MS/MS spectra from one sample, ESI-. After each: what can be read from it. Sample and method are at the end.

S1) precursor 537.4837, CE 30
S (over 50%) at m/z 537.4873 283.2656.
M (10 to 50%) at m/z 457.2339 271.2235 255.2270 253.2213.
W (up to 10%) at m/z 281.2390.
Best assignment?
Composition C34H65O4-; not identified further. This scan alone may not settle the call. tR 149 s.

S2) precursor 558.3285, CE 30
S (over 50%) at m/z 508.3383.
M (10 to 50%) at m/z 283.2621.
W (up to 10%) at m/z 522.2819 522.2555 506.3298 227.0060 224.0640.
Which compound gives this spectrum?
A weak lead: LPC 18:0, C26H54NO7P, [M+Cl]-. This scan alone may not settle the call. The spectrum may be mixed. tR 151 s.

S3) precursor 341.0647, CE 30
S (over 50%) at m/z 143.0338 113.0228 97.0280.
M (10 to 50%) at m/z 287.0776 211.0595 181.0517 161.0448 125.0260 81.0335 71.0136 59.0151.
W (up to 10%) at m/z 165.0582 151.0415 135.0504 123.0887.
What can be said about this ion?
By mass alone: 71.0136 C3H3O2-. Tentative formulas, best first: C13H14ClN4O5-, score 0.37. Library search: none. tR 161 s.

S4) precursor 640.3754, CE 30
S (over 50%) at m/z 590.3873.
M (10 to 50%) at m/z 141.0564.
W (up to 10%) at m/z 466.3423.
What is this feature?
By mass alone: 141.0564 C7H9O3-. Tentative formulas, best first: C37H55NO6P-, score 0.26. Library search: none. tR 163 s.

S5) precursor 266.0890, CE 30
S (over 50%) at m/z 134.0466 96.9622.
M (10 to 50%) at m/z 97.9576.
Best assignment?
[M-H]- of C10H13N5O4; a weak lead is Adenosine, Nc1ncnc2c1ncn2C1OC(CO)C(O)C1O or something close to it. tR 163 s.

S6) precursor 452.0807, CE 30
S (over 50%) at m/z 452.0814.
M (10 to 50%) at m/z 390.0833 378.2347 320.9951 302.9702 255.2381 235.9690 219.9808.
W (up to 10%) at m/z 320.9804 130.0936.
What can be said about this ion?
Tentative formulas, best first: C12H23NO15P-, score 0.09. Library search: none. tR 168 s.

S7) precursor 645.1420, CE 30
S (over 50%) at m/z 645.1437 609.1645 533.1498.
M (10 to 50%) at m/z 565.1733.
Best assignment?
Precursor loses HCl to 609.1645. Tentative formulas, best first: C24H34ClO18-, score 0.14. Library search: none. tR 168 s.

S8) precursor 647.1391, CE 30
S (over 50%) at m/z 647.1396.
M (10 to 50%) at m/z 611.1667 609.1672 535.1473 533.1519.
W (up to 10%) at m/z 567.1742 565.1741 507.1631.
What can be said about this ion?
Precursor loses HCl to 611.1667, HPO3 to 567.1742. No confident formula. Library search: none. tR 168 s.

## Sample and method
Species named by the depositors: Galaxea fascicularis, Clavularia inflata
Acquired on: ABI Sciex 6600 TripleTOF
Preparation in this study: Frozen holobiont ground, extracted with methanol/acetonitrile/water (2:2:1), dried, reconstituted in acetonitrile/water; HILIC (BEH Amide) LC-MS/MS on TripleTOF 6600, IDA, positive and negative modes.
Time: 72 h
Method: HILIC, negative mode
Material: whole coral holobiont
Treatment: heat stress (33 °C)
This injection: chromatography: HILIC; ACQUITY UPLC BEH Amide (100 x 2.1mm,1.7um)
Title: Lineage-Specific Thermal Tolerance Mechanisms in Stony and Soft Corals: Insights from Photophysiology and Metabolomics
